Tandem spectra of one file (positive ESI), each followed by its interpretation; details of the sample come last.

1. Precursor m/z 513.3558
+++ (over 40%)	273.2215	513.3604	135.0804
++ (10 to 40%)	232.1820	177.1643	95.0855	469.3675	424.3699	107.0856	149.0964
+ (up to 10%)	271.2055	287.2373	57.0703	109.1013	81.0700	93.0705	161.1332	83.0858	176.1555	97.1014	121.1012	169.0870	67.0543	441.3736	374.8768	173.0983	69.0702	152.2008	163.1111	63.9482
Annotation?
Mass differences fit CO2 to 469.3675. By mass alone: 161.1332 C12H17+, 149.0964 C10H13O+, 135.0804 C9H11O+, 109.1013 C8H13+, 107.0856 C8H11+, 95.0855 C7H11+, 93.0705 C7H9+, 81.0700 C6H9+, 57.0703 C4H9+. Ranked ion formulas (unconfirmed): C32H49O5+ (100% of fragment height). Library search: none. Retention 504 s.

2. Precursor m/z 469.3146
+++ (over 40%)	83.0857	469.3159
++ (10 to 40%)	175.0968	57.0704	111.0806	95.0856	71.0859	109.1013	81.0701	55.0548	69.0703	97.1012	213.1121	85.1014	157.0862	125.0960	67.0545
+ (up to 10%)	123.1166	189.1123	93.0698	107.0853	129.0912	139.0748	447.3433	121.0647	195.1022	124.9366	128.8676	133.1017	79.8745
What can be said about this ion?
Ranked ion formulas (unconfirmed): C26H45O7+ (100% of fragment height). If C26H45O7+: fragments: 213.1121 C11H17O4+, 189.1123 C9H17O4+, 175.0968 C8H15O4+, 157.0862 C8H13O3+, 125.0960 C8H13O+, 123.1166 C9H15+, 111.0806 C7H11O+, 109.1013 C8H13+, 107.0853 C8H11+, 97.1012 C7H13+, 95.0856 C7H11+, 93.0698 C7H9+, 85.1014 C6H13+, 83.0857 C6H11+, 81.0701 C6H9+, 71.0859 C5H11+, 69.0703 C5H9+, 67.0545 C5H7+, 57.0704 C4H9+, 55.0548 C4H7+. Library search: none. Retention 493 s.

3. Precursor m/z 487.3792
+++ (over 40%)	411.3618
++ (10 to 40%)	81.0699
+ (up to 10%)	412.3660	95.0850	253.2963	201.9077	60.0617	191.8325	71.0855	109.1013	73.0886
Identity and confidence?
By mass alone: 109.1013 C8H13+, 95.0850 C7H11+, 81.0699 C6H9+, 71.0855 C5H11+. Ranked ion formulas (unconfirmed): C32H47N4+ (65% of fragment height); C31H51O4+ (59% of fragment height). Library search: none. Retention 545 s.

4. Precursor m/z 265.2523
+++ (over 40%)	265.2522 [precursor]
++ (10 to 40%)	105.0335	67.0546 [C5H7+]	150.9842	95.0855 [C7H11+]	83.0492 [C5H7O+]	81.0702 [C6H9+]	57.0704 [C4H9+]	121.1012 [C9H13+]	93.0701 [C7H9+]	212.9845	79.0545 [C6H7+]	107.0855 [C8H11+]	83.0856 [C6H11+]	71.0858 [C5H11+]	55.0547 [C4H7+]	109.1013 [C8H13+]	239.0001	69.0703 [C5H9+]	135.1167 [C10H15+]	97.1013 [C7H13+]	69.0339 [C4H5O+]
+ (up to 10%)	97.0649 [C6H9O+]	85.1013 [C6H13+]	105.0702 [C8H9+]	81.0336 [C5H5O+]	167.1057	133.1011 [C10H13+]	111.0804 [C7H11O+]	91.0545 [C7H7+]	99.0802 [C6H11O+]	241.1129	123.1171 [C9H15+]	149.1328 [C11H17+]	121.0647	85.0649 [C5H9O+]
Annotation?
Ion formula C18H33O+; adduct and structure open. (p = 1.00). Retention 367 s.
Chance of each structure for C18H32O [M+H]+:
0.08 C#CC(O)C=CCCCCCCCCCCCCC (in silico)
0.03 C#CC=CC(O)CCCCCCCCCCCCC (in silico)
0.89 none of these

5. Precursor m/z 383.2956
+++ (over 40%)	383.2933 [precursor]
++ (10 to 40%)	81.0701 [C6H9+]	95.0858 [C7H11+]	295.2410 [C22H31+ loss of C4H8O2]
+ (up to 10%)	296.2493 [C22H32+•]	159.1170 [C12H15+]	135.1170 [C10H15+]	284.2212	107.0495 [C7H7O+]	109.1013 [C8H13+]	69.0702 [C5H9+]	93.0702 [C7H9+]	157.1017 [C12H13+]	147.1167 [C11H15+]	175.1486 [C13H19+]	113.0962 [C7H13O+]	145.1017 [C11H13+]	173.1330 [C13H17+]	133.1014 [C10H13+]	149.1323 [C11H17+]	123.1169 [C9H15+]	199.1475 [C15H19+]	57.0704 [C4H9+]	107.0855 [C8H11+]	161.1325 [C12H17+]	229.1945 [C17H25+]	137.1320 [C10H17+]	83.0856 [C6H11+]	121.1008 [C9H13+]	163.1489 [C12H19+]	211.1489 [C16H19+]	185.1325 [C14H17+]	171.1187	366.2979	67.0548 [C5H7+]	109.0646 [C7H9O+]
Identity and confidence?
Best ion formula, uncertain: C26H39O2+. (p = 0.69). Retention 470 s.
Chance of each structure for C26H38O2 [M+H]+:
0.24 Quingestrone, CC(=O)C1CCC2C3CC=C4C=C(OC5CCCC5)CCC4(C)C3CCC12C
0.76 none of these

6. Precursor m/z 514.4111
+++ (over 40%)	60.0448 [C2H6NO+]
++ (10 to 40%)	140.0704 [C7H10NO2+]	111.0856	336.2233	69.0025	54.0665
What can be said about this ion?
Best ion formula, uncertain: C29H56NO6+. A better scan would help confirm this. (p = 0.83). Retention 478 s.

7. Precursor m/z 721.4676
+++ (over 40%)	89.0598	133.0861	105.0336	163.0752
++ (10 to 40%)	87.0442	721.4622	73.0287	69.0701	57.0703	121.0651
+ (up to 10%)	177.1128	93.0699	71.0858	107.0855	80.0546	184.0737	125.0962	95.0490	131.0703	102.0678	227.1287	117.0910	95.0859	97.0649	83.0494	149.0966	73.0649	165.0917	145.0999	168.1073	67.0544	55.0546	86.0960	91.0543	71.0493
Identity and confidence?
By mass alone: 149.0966 C10H13O+, 133.0861 C6H13O3+, 131.0703 C6H11O3+, 125.0962 C8H13O+, 121.0651 C8H9O+, 117.0910 C6H13O2+, 107.0855 C8H11+, 97.0649 C6H9O+, 95.0859 C7H11+, 95.0490 C6H7O+, 93.0699 C7H9+, 89.0598 C4H9O2+, 87.0442 C4H7O2+, 83.0494 C5H7O+, 73.0287 C3H5O2+, 71.0858 C5H11+, 69.0701 C5H9+, 57.0703 C4H9+. No formula scored well. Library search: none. Retention 383 s.

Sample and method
Instrument: Q Exactive
Study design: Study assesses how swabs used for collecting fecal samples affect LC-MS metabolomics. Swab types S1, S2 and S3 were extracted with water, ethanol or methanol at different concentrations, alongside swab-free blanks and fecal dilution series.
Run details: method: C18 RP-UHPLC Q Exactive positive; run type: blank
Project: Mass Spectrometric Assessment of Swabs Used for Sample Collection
